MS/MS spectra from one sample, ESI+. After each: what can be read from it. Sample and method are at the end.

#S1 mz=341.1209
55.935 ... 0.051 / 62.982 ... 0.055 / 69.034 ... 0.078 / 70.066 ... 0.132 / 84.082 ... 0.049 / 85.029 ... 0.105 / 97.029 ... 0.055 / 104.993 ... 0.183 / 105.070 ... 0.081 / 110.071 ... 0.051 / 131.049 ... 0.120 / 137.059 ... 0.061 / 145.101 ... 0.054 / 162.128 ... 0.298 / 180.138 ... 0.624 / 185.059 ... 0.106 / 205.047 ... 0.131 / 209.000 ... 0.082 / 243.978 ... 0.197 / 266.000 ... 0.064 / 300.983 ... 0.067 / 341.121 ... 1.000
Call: Low-mass fragments fit 162.128 C11H16N+, 145.101 C11H13+, 110.071 C5H8N3+, 105.070 C8H9+, 97.029 C5H5O2+, 85.029 C4H5O2+, 84.082 C5H10N+, 70.066 C4H8N+, 69.034 C4H5O+. Commonly read as 70.066 (proline immonium), though other structures fit. No formula scored well. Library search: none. The spectrum may be mixed. RT = 4.9 min CE 40.

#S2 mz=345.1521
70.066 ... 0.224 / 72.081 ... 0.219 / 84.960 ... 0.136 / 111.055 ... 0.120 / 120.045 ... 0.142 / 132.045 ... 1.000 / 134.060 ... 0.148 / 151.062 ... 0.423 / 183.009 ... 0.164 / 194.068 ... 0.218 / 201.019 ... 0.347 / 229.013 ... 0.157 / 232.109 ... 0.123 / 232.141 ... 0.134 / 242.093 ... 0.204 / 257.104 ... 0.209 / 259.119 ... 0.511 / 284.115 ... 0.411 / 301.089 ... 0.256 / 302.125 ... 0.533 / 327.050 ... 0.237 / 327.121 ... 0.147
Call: Low-mass fragments fit 111.055 C5H7N2O+, 72.081 C4H10N+, 70.066 C4H8N+. Commonly read as 70.066 (proline immonium), though other structures fit. No formula scored well. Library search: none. The spectrum may be mixed. RT = 4.9 min CE 40.

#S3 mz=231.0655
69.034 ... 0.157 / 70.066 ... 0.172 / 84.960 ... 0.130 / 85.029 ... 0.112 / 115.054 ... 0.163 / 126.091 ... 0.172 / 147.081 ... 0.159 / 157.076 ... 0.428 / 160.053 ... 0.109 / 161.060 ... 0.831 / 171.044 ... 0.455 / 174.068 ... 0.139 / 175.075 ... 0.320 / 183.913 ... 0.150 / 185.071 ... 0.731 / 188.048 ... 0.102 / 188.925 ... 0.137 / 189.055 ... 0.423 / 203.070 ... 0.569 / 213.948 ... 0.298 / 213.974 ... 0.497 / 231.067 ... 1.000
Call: Losses from the precursor: CO to 203.070, C2H2O to 189.055, C2H4O2 to 171.044. Low-mass fragments fit 157.076 C10H9N2+, 115.054 C9H7+, 85.029 C4H5O2+, 70.066 C4H8N+, 69.034 C4H5O+. Commonly read as 70.066 (proline immonium), though other structures fit. No formula scored well. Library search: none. The spectrum may be mixed. RT = 4.9 min CE 40.

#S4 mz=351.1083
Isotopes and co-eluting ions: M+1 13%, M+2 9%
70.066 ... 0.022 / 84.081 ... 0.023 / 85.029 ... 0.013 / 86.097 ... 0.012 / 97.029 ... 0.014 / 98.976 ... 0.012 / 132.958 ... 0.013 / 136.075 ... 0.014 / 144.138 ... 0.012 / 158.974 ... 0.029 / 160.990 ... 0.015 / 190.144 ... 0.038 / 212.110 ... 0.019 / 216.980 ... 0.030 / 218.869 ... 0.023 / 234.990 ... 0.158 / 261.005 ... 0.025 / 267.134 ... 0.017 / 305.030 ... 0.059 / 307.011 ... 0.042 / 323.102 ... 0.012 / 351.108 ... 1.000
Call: Low-mass fragments fit 97.029 C5H5O2+, 86.097 C5H12N+, 85.029 C4H5O2+, 84.081 C5H10N+, 70.066 C4H8N+. No formula scored well. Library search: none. RT = 4.9 min CE 40.

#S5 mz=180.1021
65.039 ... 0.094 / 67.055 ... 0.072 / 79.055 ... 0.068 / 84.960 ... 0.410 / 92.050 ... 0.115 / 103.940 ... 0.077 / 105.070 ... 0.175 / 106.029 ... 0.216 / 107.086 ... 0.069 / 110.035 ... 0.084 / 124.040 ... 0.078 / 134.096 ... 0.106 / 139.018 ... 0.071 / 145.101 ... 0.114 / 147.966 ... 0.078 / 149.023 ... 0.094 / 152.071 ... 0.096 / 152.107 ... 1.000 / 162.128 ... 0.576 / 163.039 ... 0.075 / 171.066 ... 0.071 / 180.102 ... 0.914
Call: [M+H]+ of C10H13NO2; best candidate, uncertain: fusaric acid, CCCCc1ccc(C(=O)O)nc1. The spectrum may be mixed. RT = 4.9 min CE 40.
Possible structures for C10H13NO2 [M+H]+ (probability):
- 0.65 fusaric acid, CCCCc1ccc(C(=O)O)nc1
- 0.35 other
Peaks:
- 180.102 precursor
- 152.107 C9H14NO+ (CO lost)
- 152.071 C8H10NO2+ (C2H4 lost)
- 134.096 C9H12N+ (CH2O2 lost)
- 124.040 C6H6NO2+ (C4H8 lost)
- 107.086 C8H11+ (C2H3NO2 lost)
- 106.029 C6H4NO+ (C4H10O lost)
- 105.070 C8H9+ (C2H5NO2 lost)
- 92.050 C6H6N+ (C4H8O2 lost)
- 79.055 C6H7+
- 67.055 C5H7+
- 65.039 C5H5+

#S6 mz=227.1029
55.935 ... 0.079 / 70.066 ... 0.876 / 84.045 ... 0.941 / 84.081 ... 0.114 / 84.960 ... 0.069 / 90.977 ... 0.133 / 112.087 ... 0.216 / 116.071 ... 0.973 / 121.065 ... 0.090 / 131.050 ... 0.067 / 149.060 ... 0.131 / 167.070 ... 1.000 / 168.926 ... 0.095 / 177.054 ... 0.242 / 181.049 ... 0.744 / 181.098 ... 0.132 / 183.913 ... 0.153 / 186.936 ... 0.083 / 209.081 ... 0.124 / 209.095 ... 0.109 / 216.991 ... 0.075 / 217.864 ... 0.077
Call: Ion C10H15N2O4+, likely [M+H]+ of C10H14N2O4; structure open. Class: Carboxylic acids and derivatives. The spectrum may be mixed. RT = 4.9 min CE 40.
Peaks:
- 181.098 C9H13N2O2+ (CH2O2 lost)
- 181.049 C9H9O4+ (CH6N2 lost)
- 167.070 C9H11O3+ (CH4N2O lost)
- 149.060 C9H9O2+ (CH6N2O2 lost)
- 131.050 C9H7O+ (CH8N2O3 lost)
- 121.065 C8H9O+
- 116.071 C5H10NO2+
- 84.081 C5H10N+
- 84.045 C4H6NO+
- 70.066 C4H8N+

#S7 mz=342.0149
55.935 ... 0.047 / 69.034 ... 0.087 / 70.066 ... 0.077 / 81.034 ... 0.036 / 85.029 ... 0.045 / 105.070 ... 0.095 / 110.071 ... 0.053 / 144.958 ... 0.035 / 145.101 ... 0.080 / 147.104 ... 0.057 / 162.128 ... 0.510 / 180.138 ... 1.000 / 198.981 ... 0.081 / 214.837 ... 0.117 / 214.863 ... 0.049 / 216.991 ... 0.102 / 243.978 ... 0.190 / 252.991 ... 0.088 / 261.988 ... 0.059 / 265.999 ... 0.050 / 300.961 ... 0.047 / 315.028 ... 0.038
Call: Low-mass fragments fit 110.071 C5H8N3+, 105.070 C8H9+, 70.066 C4H8N+, 69.034 C4H5O+. No formula scored well. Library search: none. The spectrum may be mixed. RT = 4.9 min CE 40.

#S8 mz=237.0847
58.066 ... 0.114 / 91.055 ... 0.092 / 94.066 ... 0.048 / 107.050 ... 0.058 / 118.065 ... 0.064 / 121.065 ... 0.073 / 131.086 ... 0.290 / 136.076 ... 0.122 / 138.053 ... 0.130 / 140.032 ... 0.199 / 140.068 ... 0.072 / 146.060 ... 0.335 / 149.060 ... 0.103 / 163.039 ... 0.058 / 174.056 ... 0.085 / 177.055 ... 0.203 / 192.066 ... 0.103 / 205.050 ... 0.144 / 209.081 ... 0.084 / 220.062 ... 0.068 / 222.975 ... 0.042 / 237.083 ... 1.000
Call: Low-mass fragments fit 107.050 C7H7O+, 94.066 C6H8N+, 58.066 C3H8N+. No formula scored well. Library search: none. The spectrum may be mixed. RT = 4.9 min CE 40.

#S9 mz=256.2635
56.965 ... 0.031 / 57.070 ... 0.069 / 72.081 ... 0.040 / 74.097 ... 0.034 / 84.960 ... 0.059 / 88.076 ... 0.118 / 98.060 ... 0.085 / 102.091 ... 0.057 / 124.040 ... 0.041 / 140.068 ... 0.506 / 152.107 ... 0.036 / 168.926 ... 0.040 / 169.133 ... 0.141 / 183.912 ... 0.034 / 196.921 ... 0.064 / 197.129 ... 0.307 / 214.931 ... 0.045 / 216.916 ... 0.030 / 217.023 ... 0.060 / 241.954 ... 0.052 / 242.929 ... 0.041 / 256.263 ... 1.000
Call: The ion is C16H34NO+. This scan alone may not settle the call. The spectrum may be mixed. RT = 4.9 min CE 40.

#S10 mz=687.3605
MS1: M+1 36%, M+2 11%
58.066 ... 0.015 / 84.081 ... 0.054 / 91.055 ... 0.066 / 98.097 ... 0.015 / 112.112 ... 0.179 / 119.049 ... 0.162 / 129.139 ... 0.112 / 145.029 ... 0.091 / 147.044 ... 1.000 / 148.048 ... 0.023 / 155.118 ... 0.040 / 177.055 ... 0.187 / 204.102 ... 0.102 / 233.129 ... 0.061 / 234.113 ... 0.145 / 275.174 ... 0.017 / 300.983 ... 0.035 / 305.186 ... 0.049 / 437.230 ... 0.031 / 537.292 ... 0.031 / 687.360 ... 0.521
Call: Low-mass fragments fit 129.139 C7H17N2+, 112.112 C7H14N+, 91.055 C7H7+, 84.081 C5H10N+. Ranked ion formulas (unconfirmed): C35H51N4O10+ 0.09. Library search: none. RT = 4.9 min CE 40.

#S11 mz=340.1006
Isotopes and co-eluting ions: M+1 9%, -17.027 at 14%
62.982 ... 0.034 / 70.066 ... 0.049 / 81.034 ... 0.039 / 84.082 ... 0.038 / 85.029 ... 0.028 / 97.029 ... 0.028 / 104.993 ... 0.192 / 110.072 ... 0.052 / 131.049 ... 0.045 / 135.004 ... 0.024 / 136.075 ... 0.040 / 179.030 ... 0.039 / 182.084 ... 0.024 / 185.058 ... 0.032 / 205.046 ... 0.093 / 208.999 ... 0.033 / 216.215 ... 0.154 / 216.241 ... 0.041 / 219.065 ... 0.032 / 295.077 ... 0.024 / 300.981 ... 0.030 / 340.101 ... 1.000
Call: Low-mass fragments fit 110.072 C5H8N3+, 97.029 C5H5O2+, 85.029 C4H5O2+, 84.082 C5H10N+, 81.034 C5H5O+, 70.066 C4H8N+. Commonly read as 110.072 (histidine immonium), 84.082 (lysine or pipecolate immonium), 70.066 (proline immonium), though other structures fit. No formula scored well. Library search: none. RT = 4.9 min CE 40.

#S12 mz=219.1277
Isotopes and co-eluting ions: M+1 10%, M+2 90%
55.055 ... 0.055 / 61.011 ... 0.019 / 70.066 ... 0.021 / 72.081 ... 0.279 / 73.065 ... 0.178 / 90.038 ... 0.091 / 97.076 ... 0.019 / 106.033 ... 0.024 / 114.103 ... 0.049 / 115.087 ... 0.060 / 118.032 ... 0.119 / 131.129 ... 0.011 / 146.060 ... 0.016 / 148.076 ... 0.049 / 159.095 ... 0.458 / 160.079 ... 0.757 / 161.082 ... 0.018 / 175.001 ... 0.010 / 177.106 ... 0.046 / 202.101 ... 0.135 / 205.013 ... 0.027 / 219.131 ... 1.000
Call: Losses from the precursor: NH3 to 202.101. Low-mass fragments fit 115.087 C5H11N2O+, 114.103 C5H12N3+, 73.065 C4H9O+, 72.081 C4H10N+, 55.055 C4H7+. Ranked ion formulas (unconfirmed): C8H19N4OS+ 0.39. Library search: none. RT = 4.9 min CE 40.

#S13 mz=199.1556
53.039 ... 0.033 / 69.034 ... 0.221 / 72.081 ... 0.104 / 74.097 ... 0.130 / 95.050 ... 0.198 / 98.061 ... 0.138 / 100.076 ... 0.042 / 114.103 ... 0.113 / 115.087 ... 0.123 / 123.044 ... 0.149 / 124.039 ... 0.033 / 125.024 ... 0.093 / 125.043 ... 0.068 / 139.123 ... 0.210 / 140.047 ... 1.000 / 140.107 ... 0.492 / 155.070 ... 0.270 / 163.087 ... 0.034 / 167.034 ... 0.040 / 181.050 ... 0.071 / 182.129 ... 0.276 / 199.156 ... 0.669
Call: Ion C9H19N4O+, likely [M+H]+ of C9H18N4O; structure open. The spectrum may be mixed. RT = 4.9 min CE 40.
Possible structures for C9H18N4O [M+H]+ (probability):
- 0.10 N=C(N)NCCCCNC(=O)C1CC1 (in silico)
- 0.04 CC=CC(=O)NCCCCNC(=N)N (in silico)
- 0.86 other
Peaks:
- 199.156 precursor
- 182.129 C9H16N3O+ (NH3 lost)
- 140.107 C8H14NO+ (CH5N3 lost)
- 139.123 C8H15N2+ (CH4N2O lost)
- 115.087 C5H11N2O+ (C4H8N2 lost)
- 114.103 C5H12N3+ (C4H7NO lost)
- 100.076 C5H10NO+ (C4H9N3 lost)
- 98.061 C5H8NO+
- 95.050 C6H7O+
- 74.097 C4H12N+
- 72.081 C4H10N+
- 69.034 C4H5O+

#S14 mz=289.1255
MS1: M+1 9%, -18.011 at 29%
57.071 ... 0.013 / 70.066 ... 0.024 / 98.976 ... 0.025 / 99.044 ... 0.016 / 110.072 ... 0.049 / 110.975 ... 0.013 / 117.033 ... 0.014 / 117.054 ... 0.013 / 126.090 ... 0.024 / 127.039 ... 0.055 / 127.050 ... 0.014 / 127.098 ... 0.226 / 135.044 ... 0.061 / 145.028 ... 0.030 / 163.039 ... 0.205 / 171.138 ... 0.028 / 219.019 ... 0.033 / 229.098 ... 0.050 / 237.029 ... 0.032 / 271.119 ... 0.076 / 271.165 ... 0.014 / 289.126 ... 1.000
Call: Low-mass fragments fit 127.098 C5H11N4+, 117.054 C5H9O3+, 110.072 C5H8N3+, 99.044 C5H7O2+, 70.066 C4H8N+, 57.071 C4H9+. Commonly read as 110.072 (histidine immonium), though other structures fit. No formula scored well. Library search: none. RT = 4.9 min CE 40.

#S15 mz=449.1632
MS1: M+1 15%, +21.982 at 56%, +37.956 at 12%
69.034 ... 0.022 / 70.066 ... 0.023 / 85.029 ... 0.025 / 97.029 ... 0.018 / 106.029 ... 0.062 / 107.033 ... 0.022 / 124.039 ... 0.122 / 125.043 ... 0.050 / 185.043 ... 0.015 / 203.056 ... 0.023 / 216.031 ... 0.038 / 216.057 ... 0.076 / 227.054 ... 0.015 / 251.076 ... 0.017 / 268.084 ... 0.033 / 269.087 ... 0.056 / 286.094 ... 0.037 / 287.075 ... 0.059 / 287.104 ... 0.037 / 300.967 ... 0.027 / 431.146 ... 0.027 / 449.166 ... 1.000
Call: Low-mass fragments fit 124.039 C6H6NO2+, 97.029 C5H5O2+, 85.029 C4H5O2+, 70.066 C4H8N+, 69.034 C4H5O+. Commonly read as 70.066 (proline immonium), though other structures fit. No formula scored well. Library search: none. RT = 4.9 min CE 40.

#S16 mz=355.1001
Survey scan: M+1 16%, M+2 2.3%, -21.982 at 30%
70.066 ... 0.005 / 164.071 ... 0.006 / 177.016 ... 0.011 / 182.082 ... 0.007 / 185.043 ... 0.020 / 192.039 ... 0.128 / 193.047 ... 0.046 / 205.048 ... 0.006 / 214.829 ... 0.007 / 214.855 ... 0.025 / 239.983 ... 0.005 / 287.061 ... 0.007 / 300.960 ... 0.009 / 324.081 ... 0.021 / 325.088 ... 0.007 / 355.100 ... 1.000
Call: Tentatively Leonuriside A, COc1cc(O)cc(OC)c1OC1OC(CO)C(O)C(O)C1O or a related isomer (C14H20O9, [M+Na]+). Class: Organooxygen compounds. RT = 4.9 min CE 40.
Possible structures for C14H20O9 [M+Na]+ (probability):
- 0.32 Leonuriside A, COc1cc(O)cc(OC)c1OC1OC(CO)C(O)C(O)C1O
- 0.16 Koaburaside, COc1cc(OC2OC(CO)C(O)C(O)C2O)cc(OC)c1O
- 0.52 other
Peaks:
- 355.100 precursor
- 205.048 C9H10NaO4+
- 193.047 C8H10NaO4+
- 192.039 C8H9NaO4+•
- 185.043 C6H10NaO5+
- 177.016 C7H6NaO4+

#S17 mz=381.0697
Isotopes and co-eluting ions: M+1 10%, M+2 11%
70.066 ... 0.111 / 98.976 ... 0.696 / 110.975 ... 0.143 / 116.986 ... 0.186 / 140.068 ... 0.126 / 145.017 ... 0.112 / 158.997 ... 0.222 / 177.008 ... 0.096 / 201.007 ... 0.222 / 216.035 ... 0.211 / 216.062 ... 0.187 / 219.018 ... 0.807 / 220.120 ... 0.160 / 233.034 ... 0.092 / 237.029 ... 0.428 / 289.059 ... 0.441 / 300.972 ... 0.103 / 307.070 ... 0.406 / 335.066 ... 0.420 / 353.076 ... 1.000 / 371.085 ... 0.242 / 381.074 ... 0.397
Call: Losses from the precursor: CO to 353.076, CH2O2 to 335.066, C2H2O3 to 307.070, C6H10O5 to 219.018. Low-mass fragments fit 70.066 C4H8N+. No formula scored well. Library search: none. RT = 4.9 min CE 40.

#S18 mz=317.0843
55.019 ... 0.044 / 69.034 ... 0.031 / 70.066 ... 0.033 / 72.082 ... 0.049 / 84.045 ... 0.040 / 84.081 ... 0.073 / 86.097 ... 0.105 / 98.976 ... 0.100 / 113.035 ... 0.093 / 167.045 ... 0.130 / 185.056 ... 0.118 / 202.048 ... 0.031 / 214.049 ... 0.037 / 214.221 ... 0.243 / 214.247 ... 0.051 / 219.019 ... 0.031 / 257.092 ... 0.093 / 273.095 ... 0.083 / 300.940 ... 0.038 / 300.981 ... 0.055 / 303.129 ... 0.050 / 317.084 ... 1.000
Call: Losses from the precursor: CO2 to 273.095. Low-mass fragments fit 113.035 C4H5N2O2+, 86.097 C5H12N+, 84.081 C5H10N+, 84.045 C4H6NO+, 72.082 C4H10N+, 70.066 C4H8N+, 69.034 C4H5O+, 55.019 C3H3O+. Commonly read as 86.097 (leucine or isoleucine immonium), 84.081 (lysine or pipecolate immonium), 84.045 (glutamate or glutamine fragment), though other structures fit. No formula scored well. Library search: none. The spectrum may be mixed. RT = 4.9 min CE 40.

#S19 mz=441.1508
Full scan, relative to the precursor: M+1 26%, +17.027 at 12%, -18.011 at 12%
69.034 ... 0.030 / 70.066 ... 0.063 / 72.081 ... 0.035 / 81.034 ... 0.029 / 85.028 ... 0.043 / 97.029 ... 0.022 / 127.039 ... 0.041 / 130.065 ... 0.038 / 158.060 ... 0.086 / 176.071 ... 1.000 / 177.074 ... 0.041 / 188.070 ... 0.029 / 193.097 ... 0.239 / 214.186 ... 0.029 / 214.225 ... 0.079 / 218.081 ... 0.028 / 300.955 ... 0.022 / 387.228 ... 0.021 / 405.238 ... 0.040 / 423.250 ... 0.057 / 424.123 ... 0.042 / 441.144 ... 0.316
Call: Ranked ion formulas (unconfirmed): C19H25N2O10+ 0.90. If right, neutral C19H24N2O10, [M+H]+. Assuming C19H25N2O10+: main product ions: 424.123 C19H22NO10+, 193.097 C10H13N2O2+, 176.071 C10H10NO2+, 158.060 C10H8NO+, 127.039 C6H7O3+, 85.028 C4H5O2+, 70.066 C4H8N+. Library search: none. RT = 4.9 min CE 40.

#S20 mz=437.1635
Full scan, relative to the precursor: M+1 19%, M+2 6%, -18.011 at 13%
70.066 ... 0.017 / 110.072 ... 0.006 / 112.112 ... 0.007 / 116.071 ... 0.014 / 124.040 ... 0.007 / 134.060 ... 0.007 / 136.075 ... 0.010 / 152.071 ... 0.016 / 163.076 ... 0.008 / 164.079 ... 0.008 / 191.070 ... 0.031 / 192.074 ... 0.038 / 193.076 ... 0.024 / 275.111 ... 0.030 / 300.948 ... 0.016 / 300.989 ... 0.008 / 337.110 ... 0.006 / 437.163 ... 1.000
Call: Losses from the precursor: C6H10O5 to 275.111. Low-mass fragments fit 124.040 C6H6NO2+, 116.071 C5H10NO2+, 112.112 C7H14N+, 110.072 C5H8N3+, 70.066 C4H8N+. Commonly read as 110.072 (histidine immonium), 70.066 (proline immonium), though other structures fit. No formula scored well. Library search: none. RT = 4.9 min CE 40.

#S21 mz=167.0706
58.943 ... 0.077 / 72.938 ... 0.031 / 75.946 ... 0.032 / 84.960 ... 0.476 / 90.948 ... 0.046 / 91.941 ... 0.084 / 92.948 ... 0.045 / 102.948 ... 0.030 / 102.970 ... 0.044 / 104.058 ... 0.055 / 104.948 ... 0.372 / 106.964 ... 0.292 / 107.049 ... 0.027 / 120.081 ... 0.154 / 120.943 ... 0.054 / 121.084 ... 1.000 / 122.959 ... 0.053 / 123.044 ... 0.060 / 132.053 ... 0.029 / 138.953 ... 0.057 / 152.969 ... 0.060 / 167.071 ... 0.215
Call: Low-mass fragments fit 123.044 C7H7O2+. No formula scored well. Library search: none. The spectrum may be mixed. RT = 4.9 min CE 40.

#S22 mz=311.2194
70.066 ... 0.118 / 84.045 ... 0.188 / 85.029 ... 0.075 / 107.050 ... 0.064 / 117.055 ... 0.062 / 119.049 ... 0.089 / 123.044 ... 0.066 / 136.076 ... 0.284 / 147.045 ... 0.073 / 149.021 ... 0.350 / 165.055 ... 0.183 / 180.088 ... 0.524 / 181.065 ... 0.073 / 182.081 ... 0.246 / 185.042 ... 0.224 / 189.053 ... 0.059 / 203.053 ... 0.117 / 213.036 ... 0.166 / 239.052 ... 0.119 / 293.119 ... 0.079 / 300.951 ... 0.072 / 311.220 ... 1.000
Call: Low-mass fragments fit 117.055 C5H9O3+, 107.050 C7H7O+, 85.029 C4H5O2+, 84.045 C4H6NO+, 70.066 C4H8N+. Commonly read as 84.045 (glutamate or glutamine fragment), 70.066 (proline immonium), though other structures fit. No formula scored well. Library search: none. The spectrum may be mixed. RT = 4.9 min CE 40.

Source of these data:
Source: Triticum aestivum
Mass spectrometer: Thermo Q Exactive HF-X Orbitrap
Material: grain
Strain: Zhoumai 22
Method: positive polarity, C18
Extract: 80% methanol
This injection: cultivar: ZM22; sample source: wheat grains
Title: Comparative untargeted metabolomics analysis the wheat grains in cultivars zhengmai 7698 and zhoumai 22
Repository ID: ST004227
